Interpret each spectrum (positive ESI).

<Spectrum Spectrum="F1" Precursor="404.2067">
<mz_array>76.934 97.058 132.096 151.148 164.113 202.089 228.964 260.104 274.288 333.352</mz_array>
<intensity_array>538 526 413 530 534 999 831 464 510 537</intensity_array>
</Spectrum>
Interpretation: Ion formula probably C22H30NO6+. This ion alone may not settle the call. Some main peaks are unassigned, so the spectrum may be mixed. Retention time: 0.1 min. Collision energy 23.

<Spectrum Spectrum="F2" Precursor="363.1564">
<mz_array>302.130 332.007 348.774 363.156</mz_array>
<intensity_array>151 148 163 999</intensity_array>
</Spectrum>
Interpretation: Ion formula probably C21H24NaO4+. This ion alone may not settle the call. Retention time: 0.2 min. Collision energy 23.

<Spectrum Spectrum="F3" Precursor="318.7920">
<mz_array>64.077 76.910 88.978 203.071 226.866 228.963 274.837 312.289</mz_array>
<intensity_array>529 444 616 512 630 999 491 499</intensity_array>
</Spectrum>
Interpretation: Likely inorganic or metal-containing ion. (p = 0.65). Retention time: 0.2 min. Collision energy 23.

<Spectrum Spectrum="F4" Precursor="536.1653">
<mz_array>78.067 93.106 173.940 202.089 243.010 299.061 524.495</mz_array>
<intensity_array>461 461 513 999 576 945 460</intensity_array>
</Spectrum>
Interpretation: Likely siloxane background ion. A better scan would help confirm this. (p = 0.93). Retention time: 0.1 min. Collision energy 23.

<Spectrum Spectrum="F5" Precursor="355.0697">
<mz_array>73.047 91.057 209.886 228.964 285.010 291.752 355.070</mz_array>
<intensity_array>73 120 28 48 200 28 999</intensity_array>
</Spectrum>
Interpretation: Likely siloxane background ion. (p = 0.95). Retention time: 0.1 min. Collision energy 23.

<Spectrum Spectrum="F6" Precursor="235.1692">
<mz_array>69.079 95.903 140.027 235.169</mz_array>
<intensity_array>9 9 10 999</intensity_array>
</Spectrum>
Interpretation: Ion formula probably C15H23O2+. Retention time: 0.0 min. Collision energy 23.

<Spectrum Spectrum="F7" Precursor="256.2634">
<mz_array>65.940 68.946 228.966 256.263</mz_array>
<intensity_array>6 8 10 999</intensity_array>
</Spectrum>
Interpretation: Ion formula probably C16H34NO+. Retention time: 0.2 min. Collision energy 23.

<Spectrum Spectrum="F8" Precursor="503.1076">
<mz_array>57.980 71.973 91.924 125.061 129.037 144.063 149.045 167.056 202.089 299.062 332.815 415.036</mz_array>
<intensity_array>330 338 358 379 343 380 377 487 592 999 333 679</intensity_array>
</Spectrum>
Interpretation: Likely siloxane background ion. A better scan would help confirm this. (p = 0.93). Retention time: 0.2 min. Collision energy 23.

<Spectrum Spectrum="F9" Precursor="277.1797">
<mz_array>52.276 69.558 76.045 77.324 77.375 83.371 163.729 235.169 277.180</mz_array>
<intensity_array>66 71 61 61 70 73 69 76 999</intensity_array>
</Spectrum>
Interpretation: Ion formula probably C17H25O3+. A better scan would help confirm this. Retention time: 0.1 min. Collision energy 23.

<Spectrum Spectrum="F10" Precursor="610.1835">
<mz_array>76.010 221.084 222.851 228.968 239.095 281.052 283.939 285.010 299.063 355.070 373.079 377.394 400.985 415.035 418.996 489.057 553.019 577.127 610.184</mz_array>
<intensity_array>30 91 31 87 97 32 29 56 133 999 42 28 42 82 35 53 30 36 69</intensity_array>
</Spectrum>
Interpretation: Likely siloxane background ion. (p = 0.95). Retention time: 0.0 min. Collision energy 23.

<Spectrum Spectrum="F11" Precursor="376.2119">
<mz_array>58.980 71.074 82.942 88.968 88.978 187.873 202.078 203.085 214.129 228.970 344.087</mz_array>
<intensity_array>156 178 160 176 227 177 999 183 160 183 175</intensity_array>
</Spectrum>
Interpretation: Formula candidates: C21H30NO5+, score 0.17. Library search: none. Retention time: 0.2 min. Collision energy 23.

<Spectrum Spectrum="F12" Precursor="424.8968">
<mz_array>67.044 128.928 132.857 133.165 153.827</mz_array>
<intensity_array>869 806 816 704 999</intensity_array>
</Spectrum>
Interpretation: Likely inorganic or metal-containing ion. (p = 0.65) The spectrum may be mixed. Retention time: 0.1 min. Collision energy 23.

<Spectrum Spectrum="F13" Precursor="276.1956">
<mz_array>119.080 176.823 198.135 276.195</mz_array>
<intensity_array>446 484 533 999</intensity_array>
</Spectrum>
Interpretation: Ion formula probably C17H26NO2+. Some main peaks are unassigned, so the spectrum may be mixed. Retention time: 0.2 min. Collision energy 23.

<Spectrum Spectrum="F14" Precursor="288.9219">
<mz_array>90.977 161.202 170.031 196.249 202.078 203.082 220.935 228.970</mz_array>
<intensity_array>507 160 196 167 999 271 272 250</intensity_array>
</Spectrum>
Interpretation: Likely inorganic or metal-containing ion. A better scan would help confirm this. (p = 0.78). Retention time: 0.2 min. Collision energy 23.

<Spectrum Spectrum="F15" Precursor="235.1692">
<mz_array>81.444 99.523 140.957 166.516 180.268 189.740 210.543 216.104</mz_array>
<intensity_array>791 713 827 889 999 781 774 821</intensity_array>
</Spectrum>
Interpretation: Ion formula C15H23O2+; adduct and structure open. A better scan would help confirm this. Some main peaks are unassigned, so the spectrum may be mixed. Retention time: 0.2 min. Collision energy 23.

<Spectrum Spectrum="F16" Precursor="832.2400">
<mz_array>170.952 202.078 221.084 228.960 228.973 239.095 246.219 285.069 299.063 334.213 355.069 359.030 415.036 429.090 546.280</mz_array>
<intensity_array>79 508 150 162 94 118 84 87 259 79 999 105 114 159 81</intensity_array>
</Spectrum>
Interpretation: Likely siloxane background ion. (p = 0.95). Retention time: 0.3 min. Collision energy 23.

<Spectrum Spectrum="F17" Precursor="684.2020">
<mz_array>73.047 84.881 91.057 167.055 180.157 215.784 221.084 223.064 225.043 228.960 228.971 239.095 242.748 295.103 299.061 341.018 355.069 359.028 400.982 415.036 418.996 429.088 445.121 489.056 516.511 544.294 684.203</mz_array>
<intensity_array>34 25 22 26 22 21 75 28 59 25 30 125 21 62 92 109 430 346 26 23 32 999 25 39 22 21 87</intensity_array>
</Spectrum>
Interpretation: Likely siloxane background ion. (p = 0.95). Retention time: 0.0 min. Collision energy 23.

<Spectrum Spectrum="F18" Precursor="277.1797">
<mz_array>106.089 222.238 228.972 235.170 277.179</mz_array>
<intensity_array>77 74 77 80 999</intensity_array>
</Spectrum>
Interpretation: Ion formula C17H25O3+; adduct and structure open. Retention time: 0.3 min. Collision energy 23.

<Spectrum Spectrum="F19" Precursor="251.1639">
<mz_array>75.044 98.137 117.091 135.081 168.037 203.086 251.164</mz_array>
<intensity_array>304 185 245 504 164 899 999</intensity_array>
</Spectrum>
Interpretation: Ion formula probably C15H23O3+. Retention time: 0.1 min. Collision energy 23.

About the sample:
Organism or sample type: Homo sapiens
Mass spectrometer: Thermo Orbitrap Exploris 240
Treatment: mock infection
Time: 48 hours post infection
Material: cultured fibroblast cells
Strain: HFF-hTERT fibroblasts
This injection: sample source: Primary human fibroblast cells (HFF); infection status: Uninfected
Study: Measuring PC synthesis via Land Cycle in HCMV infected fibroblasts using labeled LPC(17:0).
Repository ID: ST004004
